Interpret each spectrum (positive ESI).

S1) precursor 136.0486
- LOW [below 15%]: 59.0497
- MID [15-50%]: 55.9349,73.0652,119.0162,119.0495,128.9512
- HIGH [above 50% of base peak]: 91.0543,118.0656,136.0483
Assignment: Fragments with one fitting formula: 73.0652 C4H9O+, 59.0497 C3H7O+. Eluted at 0.5 min.

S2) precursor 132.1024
- LOW [below 15%]: 69.0703,70.0655 [C4H8N+ (loss of C2H6O2)],72.0811,72.9375,74.0240,86.0602,87.0555,87.1000,90.9034,91.0585,92.9005,103.0545,113.9639,114.0916,116.0709,132.1023 [C6H14NO2+ precursor]
- MID [15-50%]: 90.0551 [C3H8NO2+ (loss of C3H6)]
- HIGH [above 50% of base peak]: 86.0966 [C5H12N+ (loss of CH2O2)]
Assignment: Tentatively Leucine, CC(C)CC(N)C(=O)O or a related isomer (C6H13NO2, [M+H]+). Likely class: Carboxylic acids and derivatives. Eluted at 0.6 min.
Ranked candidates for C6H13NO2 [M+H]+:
- Leucine, CC(C)CC(N)C(=O)O 0.54
- Isoleucine, CCC(C)C(N)C(=O)O 0.06
- something else 0.40

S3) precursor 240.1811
- LOW [below 15%]: 88.0501,100.1124,107.0705 [C4H11O3+ (loss of C6H15NO2)],122.0278,171.9941,196.1265,198.1008
- MID [15-50%]: 60.0813,74.0240,84.9600,109.0649 [C7H9O+ (loss of C3H17NO4)],120.0117,133.0864,181.0500
- HIGH [above 50% of base peak]: 89.0600 [C4H9O2+ (loss of C6H17NO3)],151.9839,195.1234 [C8H19O5+ (loss of C2H7N)]
Assignment: Tentative composition C10H26NO5+. Eluted at 0.6 min.

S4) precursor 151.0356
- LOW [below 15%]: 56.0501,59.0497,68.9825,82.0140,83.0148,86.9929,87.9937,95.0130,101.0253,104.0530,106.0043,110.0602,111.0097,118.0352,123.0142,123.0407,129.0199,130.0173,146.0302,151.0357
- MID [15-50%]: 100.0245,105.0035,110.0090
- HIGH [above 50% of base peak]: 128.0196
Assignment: Reads as magnesium adduct ion (MgC5H7N2O2+). Eluted at 0.6 min.

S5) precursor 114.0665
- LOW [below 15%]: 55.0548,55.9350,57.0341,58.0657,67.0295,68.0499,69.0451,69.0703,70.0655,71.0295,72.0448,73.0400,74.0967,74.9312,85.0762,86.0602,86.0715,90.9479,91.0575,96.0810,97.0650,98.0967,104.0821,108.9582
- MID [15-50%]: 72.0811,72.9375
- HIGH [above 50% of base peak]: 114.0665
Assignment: Tentative composition C4H8N3O+. Eluted at 0.6 min.

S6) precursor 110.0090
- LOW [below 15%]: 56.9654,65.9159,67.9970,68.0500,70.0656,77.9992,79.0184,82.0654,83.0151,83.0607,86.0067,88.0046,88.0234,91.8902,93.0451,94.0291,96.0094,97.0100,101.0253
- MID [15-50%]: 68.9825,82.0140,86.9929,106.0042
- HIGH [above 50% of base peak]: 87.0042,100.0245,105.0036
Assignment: Reads as magnesium adduct ion (MgC3H4NO2+). Eluted at 0.6 min.

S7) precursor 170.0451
- LOW [below 15%]: 72.0448,72.0812,84.9600,86.0967,88.9528,89.0713,96.0163,109.0651,109.0765,113.1077,124.0874,124.1126,125.0431,125.1077,128.0197,130.9671,142.1469,146.0303,148.9774,152.0346 [C7H6NO3+ (loss of H2O)],170.0454 [C7H8NO4+ precursor]
- MID [15-50%]: 100.1123,124.0397 [C6H6NO2+ (loss of CH2O2)]
- HIGH [above 50% of base peak]: 95.0129 [C5H3O2+ (loss of C2H5NO2)]
Assignment: Tentatively N-(2-furoyl)glycine, O=C(O)CNC(=O)c1ccco1 (C7H7NO4, [M+H]+). Eluted at 0.6 min.
Ranked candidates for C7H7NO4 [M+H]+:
- N-(2-furoyl)glycine, O=C(O)CNC(=O)c1ccco1 0.65
- something else 0.35

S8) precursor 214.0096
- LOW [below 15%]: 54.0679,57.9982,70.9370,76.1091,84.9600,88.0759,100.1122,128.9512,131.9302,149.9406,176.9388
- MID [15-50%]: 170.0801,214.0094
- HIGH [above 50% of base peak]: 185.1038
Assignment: Unassigned. Eluted at 0.6 min.

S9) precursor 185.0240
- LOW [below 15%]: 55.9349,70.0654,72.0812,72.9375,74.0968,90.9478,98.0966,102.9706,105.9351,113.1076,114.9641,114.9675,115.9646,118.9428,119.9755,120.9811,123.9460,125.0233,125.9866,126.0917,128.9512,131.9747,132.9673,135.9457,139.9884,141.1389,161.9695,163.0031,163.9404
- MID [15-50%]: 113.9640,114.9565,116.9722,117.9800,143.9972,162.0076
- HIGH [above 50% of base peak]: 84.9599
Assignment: Reads as inorganic or metal-containing ion. Eluted at 0.7 min.

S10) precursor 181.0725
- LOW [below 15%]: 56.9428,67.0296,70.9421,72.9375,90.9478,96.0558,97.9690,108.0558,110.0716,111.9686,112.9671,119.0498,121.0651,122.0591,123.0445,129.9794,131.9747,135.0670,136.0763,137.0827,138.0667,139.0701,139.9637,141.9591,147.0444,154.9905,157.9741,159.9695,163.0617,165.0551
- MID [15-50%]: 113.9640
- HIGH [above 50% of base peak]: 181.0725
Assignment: The ion is C7H9N4O2+. Eluted at 0.7 min.

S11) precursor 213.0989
- LOW [below 15%]: 82.9452,83.0219,84.9600,88.0759 [C4H10NO+ (loss of C4H3N3O2)],98.0968,100.1123,131.9300,132.9035,141.1392,143.1712,149.9410,176.9388,177.1027,186.1071,195.1247
- MID [15-50%]: 170.0802 [C6H10N4O2+•]
- HIGH [above 50% of base peak]: 185.1039 [C7H13N4O2+ (loss of CO)]
Assignment: Tentatively CN(C=O)c1c(N)n(C)c(=O)n(C)c1=O (C8H12N4O3, [M+H]+). Eluted at 0.7 min.
Ranked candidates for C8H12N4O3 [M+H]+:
- CN(C=O)c1c(N)n(C)c(=O)n(C)c1=O 0.65
- something else 0.35

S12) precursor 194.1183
- LOW [below 15%]: 51.0505,61.0440,62.8971,72.9400,73.0287 [C3H5O2+ (loss of C8H11N)],85.9456,94.0653 [C6H8N+ (loss of C5H8O2)],95.1027,95.9998,105.0336 [C7H5O+ (loss of C4H11NO)],110.1433,113.9641,125.9642,126.9724,130.0171,131.0530,133.0862,149.9620,170.9734,172.9780
- MID [15-50%]: 58.0656 [C3H8N+ (loss of C8H8O2)],89.0599
- HIGH [above 50% of base peak]: 135.0444 [C8H7O2+ (loss of C3H9N)],194.1182 [C11H16NO2+ precursor]
Assignment: Tentative composition C11H16NO2+. Eluted at 0.7 min.
Ranked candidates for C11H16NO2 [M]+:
- (3-carboxyphenyl)methyl-trimethylazanium, C[N+](C)(C)Cc1cccc(C(=O)O)c1 0.39
- (4-carboxyphenyl)methyl-trimethylazanium, C[N+](C)(C)Cc1ccc(C(=O)O)cc1 0.05
- something else 0.56

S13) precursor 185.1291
- LOW [below 15%]: 55.9349,72.0812,98.0603 [C5H8NO+ (loss of C4H9NO)],98.0966,100.0759 [C5H10NO+ (loss of C4H7NO)],102.9705,114.9566,115.9642,116.9722,117.9800,125.9867,127.0951,132.9672,141.1389,143.1183 [C7H15N2O+ (loss of C2H2O)],143.9972,144.1220,162.0076,163.9404,167.1185
- MID [15-50%]: 84.9599,125.1077 [C7H13N2+ (loss of C2H4O2)],185.1290 [C9H17N2O2+ precursor]
- HIGH [above 50% of base peak]: 126.0918 [C7H12NO+ (loss of C2H5NO)]
Assignment: Tentatively N-[3-(2-oxopyrrolidin-1-yl)propyl]acetamide, CC(=O)NCCCN1CCCC1=O (C9H16N2O2, [M+H]+). Eluted at 0.7 min.
Ranked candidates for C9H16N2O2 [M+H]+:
- N-[3-(2-oxopyrrolidin-1-yl)propyl]acetamide, CC(=O)NCCCN1CCCC1=O 0.51
- something else 0.49

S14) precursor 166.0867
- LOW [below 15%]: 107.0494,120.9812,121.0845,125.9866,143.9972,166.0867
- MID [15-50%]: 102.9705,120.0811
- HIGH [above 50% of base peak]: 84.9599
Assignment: The ion is C9H12NO2+. Much of the strong signal is not assigned to this ion. Eluted at 0.7 min.

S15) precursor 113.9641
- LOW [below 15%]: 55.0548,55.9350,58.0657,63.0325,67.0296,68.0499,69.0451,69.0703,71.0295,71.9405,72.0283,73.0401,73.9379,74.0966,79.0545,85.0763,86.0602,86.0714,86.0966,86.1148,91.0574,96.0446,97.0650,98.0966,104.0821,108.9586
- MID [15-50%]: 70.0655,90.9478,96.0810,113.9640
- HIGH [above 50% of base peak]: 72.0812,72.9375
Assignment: Reads as iron adduct ion (FeC2H4NO+). A better scan would help confirm this. Eluted at 0.8 min.

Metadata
Organism or sample type: Homo sapiens
Acquired on: Q Exactive
Study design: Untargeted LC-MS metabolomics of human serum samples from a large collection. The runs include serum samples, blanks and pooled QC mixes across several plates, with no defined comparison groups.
Sample metadata: material: serum
Data set: U19 T1000 Serum Untargeted Metabolomics
Accession: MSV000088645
